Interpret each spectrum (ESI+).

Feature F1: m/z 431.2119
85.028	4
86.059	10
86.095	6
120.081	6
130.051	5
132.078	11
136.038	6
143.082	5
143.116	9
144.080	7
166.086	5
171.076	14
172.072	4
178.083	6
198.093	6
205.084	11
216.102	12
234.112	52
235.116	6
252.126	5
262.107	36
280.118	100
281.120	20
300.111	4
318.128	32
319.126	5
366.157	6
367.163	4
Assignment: By mass alone: 144.080 C10H10N+, 120.081 C8H10N+, 86.095 C5H12N+. Eluted at 1.6 min.

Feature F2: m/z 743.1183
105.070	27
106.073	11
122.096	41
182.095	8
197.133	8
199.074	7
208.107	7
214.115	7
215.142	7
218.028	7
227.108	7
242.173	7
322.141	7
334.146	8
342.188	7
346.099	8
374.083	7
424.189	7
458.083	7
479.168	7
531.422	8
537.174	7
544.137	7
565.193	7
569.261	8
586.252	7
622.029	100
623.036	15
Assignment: By mass alone: 122.096 C8H12N+, 105.070 C8H9+. Eluted at 1.4 min.

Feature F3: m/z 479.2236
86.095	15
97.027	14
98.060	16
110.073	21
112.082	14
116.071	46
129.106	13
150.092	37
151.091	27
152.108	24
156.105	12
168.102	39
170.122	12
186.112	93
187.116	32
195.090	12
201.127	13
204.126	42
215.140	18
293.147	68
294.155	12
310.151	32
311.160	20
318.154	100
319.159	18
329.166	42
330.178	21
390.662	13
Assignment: By mass alone: 152.108 C9H14NO+, 116.071 C5H10NO2+, 86.095 C5H12N+. Eluted at 1.6 min.

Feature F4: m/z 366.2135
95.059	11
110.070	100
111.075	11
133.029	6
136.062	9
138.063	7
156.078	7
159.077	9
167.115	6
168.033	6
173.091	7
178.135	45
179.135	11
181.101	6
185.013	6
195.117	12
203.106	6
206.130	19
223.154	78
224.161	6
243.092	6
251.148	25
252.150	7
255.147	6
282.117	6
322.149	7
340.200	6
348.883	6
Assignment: Peaks explained: 223.154 C11H19N4O+, 110.070 C5H8N3+, 95.059 C5H7N2+. Tentatively CC(C)CC(NC(=O)C(N)Cc1cnc[nH]1)C(=O)N1CCCC1C(=O)O or a related isomer (C17H27N5O4, [M+H]+). Class: Carboxylic acids and derivatives. Confidence 0.52. Eluted at 1.5 min.
Structure candidates for C17H27N5O4 [M+H]+, most likely first: CC(C)CC(NC(=O)C(N)Cc1cnc[nH]1)C(=O)N1CCCC1C(=O)O, p=0.44 | CCC(C)C(NC(=O)C(N)Cc1cnc[nH]1)C(=O)N1CCCC1C(=O)O, p=0.16 | something else, p=0.40

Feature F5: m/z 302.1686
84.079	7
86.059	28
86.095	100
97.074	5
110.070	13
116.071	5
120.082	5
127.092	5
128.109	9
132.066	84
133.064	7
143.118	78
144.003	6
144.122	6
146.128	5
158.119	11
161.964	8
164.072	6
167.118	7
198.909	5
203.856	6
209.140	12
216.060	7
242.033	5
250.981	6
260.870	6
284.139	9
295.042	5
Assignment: By mass alone: 146.128 C6H16N3O+, 132.066 C5H10NO3+, 120.082 C8H10N+, 116.071 C5H10NO2+, 86.095 C5H12N+. Often a marker: 86.095 (leucine or isoleucine immonium); isomers are possible. Eluted at 1.6 min.

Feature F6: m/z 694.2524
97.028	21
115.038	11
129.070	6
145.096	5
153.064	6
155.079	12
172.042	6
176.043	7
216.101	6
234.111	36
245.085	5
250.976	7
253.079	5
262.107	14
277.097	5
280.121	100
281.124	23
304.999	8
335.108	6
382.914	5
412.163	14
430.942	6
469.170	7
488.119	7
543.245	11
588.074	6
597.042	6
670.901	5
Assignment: Ion formula probably C29H44NO18+. A better scan would help confirm this. Eluted at 1.5 min.

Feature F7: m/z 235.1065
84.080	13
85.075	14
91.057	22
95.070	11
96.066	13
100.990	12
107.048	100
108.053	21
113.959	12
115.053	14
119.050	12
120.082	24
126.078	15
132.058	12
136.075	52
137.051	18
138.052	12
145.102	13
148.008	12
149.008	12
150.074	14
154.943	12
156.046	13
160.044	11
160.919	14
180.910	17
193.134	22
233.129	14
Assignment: The ion is C12H15N2O3+. A better scan would help confirm this. Eluted at 1.6 min.

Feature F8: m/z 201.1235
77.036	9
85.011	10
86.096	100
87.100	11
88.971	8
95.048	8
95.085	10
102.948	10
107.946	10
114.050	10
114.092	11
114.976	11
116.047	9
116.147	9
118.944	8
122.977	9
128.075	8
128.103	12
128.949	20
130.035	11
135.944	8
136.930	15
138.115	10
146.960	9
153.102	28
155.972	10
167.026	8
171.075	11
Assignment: Assigned ions: 171.075 C7H11N2O3+, 153.102 C8H13N2O+, 114.092 C6H12NO+, 95.085 C7H11+, 95.048 C6H7O+, 86.096 C5H12N+. Ion formula probably C9H17N2O3+. Confidence 0.56. Eluted at 1.5 min.

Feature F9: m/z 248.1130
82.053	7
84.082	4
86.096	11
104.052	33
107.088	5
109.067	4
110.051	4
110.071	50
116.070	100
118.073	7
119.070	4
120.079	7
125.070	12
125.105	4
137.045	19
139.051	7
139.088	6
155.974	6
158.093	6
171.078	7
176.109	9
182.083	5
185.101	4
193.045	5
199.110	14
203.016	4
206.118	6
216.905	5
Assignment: Precursor loses C5H8O4 to 116.070. By mass alone: 116.070 C5H10NO2+, 86.096 C5H12N+. Eluted at 1.4 min.

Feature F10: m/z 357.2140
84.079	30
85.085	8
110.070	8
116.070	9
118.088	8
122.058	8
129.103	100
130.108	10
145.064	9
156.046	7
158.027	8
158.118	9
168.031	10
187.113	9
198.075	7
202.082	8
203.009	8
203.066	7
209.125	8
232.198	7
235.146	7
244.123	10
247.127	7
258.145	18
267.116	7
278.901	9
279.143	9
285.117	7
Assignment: Tentatively Ile-Pro-Gln, CCC(C)C(N)C(=O)N1CCCC1C(=O)NC(CCC(N)=O)C(=O)O or a related isomer (C16H28N4O5, [M+H]+). A better scan would help confirm this. Confidence 0.52. Eluted at 1.5 min.
Structure candidates for C16H28N4O5 [M+H]+, most likely first: Ile-Pro-Gln, CCC(C)C(N)C(=O)N1CCCC1C(=O)NC(CCC(N)=O)C(=O)O, p=0.35 | Leu-Pro-Gln, CC(C)CC(N)C(=O)N1CCCC1C(=O)NC(CCC(N)=O)C(=O)O, p=0.18 | something else, p=0.47

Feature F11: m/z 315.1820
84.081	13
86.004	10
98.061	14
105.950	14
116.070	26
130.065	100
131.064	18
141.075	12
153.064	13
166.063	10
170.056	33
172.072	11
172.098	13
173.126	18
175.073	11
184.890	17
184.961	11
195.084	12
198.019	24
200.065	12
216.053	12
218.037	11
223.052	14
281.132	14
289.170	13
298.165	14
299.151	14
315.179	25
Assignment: Ion formula probably C17H23N4O2+. A better scan would help confirm this. Much of the strong signal is not assigned to this ion. Eluted at 1.7 min.

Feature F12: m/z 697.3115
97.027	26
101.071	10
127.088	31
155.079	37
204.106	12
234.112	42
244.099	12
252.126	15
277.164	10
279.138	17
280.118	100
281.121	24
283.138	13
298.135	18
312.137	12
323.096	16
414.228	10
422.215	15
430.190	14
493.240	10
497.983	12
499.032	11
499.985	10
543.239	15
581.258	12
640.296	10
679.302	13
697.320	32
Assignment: Precursor loses H2O to 679.302. By mass alone: 101.071 C4H9N2O+. Eluted at 1.7 min.

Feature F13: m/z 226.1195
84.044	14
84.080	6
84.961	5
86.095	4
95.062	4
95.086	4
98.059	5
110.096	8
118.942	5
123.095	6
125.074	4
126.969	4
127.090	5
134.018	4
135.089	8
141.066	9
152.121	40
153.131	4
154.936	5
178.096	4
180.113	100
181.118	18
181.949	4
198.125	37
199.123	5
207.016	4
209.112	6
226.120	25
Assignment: Precursor loses CO to 198.125, CH2O2 to 180.113. Main product ions: 198.125 C9H16N3O2+, 180.113 C9H14N3O+. Ion formula probably C10H16N3O3+. Class: Carboxylic acids and derivatives. Confidence 0.55. Eluted at 1.5 min.

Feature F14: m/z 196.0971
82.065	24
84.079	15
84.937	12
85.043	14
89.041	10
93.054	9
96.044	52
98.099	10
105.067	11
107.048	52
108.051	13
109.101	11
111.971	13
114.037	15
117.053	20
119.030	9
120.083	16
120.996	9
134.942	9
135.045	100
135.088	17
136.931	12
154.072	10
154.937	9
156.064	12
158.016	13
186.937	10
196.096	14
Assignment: Fragments: 135.045 C8H7O2+, 96.044 C5H6NO+. C10H14NO3+; most likely C10H13NO3 as [M+H]+. No structure assigned. Confidence 0.90. Eluted at 1.5 min.
Structure candidates for C10H13NO3 [M+H]+, most likely first: 3,4-Methylenedioxy-N-hydroxyamphetamine, CC(Cc1ccc2c(c1)OCO2)NO, p=0.07 | 4-[(2-hydroxyethylamino)methyl]benzoic acid, O=C(O)c1ccc(CNCCO)cc1, p=0.04 | something else, p=0.89

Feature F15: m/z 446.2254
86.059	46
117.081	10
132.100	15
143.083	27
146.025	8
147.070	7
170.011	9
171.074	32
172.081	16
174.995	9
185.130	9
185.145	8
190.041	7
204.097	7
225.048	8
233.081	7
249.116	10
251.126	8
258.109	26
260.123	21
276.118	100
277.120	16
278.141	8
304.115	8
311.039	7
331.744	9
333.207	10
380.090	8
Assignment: C18H32N5O8+; most likely C18H31N5O8 as [M+H]+. No structure assigned. A better scan would help confirm this. Confidence 0.92. Eluted at 1.7 min.
Structure candidates for C18H31N5O8 [M+H]+, most likely first: CC(C)CC(NC(=O)CN)C(=O)N1CC(O)CC1C(=O)NCC(=O)NC(CO)C(=O)O (in silico), p=0.07 | CCC(C)C(NC(=O)CN)C(=O)N1CC(O)CC1C(=O)NCC(=O)NC(CO)C(=O)O (in silico), p=0.03 | something else, p=0.90

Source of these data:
Source: Bacteroides caccae
Instrument: maXis
Medium: fecal culture medium with bile salts
Material: bacterial culture
Time: 72 h anaerobic incubation
Extract: methanol
Method: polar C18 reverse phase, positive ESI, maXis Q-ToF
Strain: Bacteroides caccae CL03T12C61
Study: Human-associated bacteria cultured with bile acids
